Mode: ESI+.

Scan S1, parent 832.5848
msms = [(184.073, 100), (146.980, 53, "C2H5NaO4P+"), (649.515, 38), (650.524, 21), (832.583, 21, "C46H84NNaO8P+ (precursor)"), (773.511, 18, "C43H75NaO8P+ (C3H9N lost)"), (774.510, 10), (627.517, 8), (651.519, 7), (628.542, 5)]
What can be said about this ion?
Ion formula probably C46H84NNaO8P+. Likely class: Glycerophospholipids. It comes off at 455 s.

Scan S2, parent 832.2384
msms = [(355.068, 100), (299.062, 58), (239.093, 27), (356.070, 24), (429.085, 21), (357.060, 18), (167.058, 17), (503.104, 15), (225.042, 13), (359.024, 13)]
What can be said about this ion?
Reads as siloxane background ion. It comes off at 549 s.

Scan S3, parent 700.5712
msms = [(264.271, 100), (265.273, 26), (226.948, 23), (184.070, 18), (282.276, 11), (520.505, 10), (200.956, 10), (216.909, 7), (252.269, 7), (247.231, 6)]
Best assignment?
Composition C40H78NO8+; not identified further. It comes off at 524 s.

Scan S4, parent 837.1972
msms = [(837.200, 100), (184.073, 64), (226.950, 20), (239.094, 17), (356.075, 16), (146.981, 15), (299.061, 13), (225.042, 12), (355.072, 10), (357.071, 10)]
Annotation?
Reads as siloxane background ion. This scan alone may not settle the call. It comes off at 546 s.

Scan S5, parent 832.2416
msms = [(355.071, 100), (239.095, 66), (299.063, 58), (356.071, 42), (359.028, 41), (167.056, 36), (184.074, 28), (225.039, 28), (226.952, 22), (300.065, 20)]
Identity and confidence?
Reads as siloxane background ion. It comes off at 551 s.

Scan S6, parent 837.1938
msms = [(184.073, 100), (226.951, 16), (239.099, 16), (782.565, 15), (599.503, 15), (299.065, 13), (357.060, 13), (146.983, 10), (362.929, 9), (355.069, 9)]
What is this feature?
Reads as siloxane background ion. This scan alone may not settle the call. It comes off at 543 s.

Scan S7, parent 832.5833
msms = [(184.073, 100), (146.982, 35, "C2H5NaO4P+"), (649.514, 30), (773.514, 16), (650.524, 14), (832.577, 10, "C46H84NNaO8P+ (precursor)"), (774.511, 10), (627.532, 8), (650.479, 7, "C36H70NNaO5P+"), (184.031, 6)]
Which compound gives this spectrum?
Ion formula probably C46H84NNaO8P+. Likely class: Glycerophospholipids. It comes off at 441 s.

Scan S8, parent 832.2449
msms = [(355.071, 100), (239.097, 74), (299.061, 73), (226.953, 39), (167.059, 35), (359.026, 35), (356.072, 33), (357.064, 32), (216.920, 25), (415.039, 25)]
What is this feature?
Reads as siloxane background ion. This scan alone may not settle the call. It comes off at 551 s.

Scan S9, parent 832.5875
msms = [(184.073, 100), (146.982, 48), (649.523, 38), (650.517, 27), (773.512, 25, "C43H75NaO8P+ (C3H9N lost)"), (774.507, 11, "C42H74NNaO8P+ (C4H10 lost)"), (627.527, 10), (832.600, 10), (325.211, 7), (341.308, 4)]
Annotation?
Ion formula probably C46H84NNaO8P+. Likely class: Glycerophospholipids. It comes off at 447 s.

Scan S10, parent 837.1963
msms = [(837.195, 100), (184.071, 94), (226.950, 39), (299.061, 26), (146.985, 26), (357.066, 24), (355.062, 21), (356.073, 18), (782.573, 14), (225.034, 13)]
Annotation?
Reads as siloxane background ion. This scan alone may not settle the call. It comes off at 543 s.

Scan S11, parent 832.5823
msms = [(184.073, 100), (649.518, 20), (146.980, 19, "C2H5NaO4P+"), (773.504, 9, "C43H75NaO8P+ (C3H9N lost)"), (832.582, 8, "C46H84NNaO8P+ (precursor)"), (774.516, 8), (650.502, 6), (650.538, 6), (627.528, 5), (185.070, 5)]
Annotation?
Ion formula probably C46H84NNaO8P+. Likely class: Glycerophospholipids. It comes off at 445 s.

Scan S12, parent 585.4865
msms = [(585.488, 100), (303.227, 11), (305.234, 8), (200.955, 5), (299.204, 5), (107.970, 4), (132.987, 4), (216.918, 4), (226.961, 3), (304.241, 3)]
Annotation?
Ion formula probably C38H65O4+. It comes off at 588 s.

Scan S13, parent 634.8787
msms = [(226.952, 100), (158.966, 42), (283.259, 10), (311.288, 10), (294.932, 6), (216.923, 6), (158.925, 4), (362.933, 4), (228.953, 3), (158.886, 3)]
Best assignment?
Reads as inorganic or metal-containing ion. It comes off at 603 s.

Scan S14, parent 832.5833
msms = [(184.072, 100, "C5H15NO4P+"), (146.981, 39), (649.511, 26), (650.523, 20), (832.583, 15, "C48H83NO8P+ (precursor)"), (773.494, 13), (226.952, 10), (222.015, 7), (627.520, 6), (164.993, 6, "C4H6O5P+")]
Identity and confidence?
Likely the lipid PC 40:7 (C48H82NO8P, [M+H]+). It comes off at 519 s.

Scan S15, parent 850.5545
msms = [(782.571, 100), (146.983, 87, "C4H4O4P+"), (723.494, 55), (783.568, 39), (599.486, 33), (184.072, 22), (577.494, 18), (784.572, 18), (724.483, 16), (724.514, 16)]
Best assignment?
Ion formula probably C45H82NNaO10P+. This ion alone may not settle the call. It comes off at 501 s.

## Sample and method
Source given for the study: animalia
Acquired on: maXis
Preparation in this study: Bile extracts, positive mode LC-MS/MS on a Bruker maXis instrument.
Material: bile
Method: positive mode LC-MS/MS, maXis
Title: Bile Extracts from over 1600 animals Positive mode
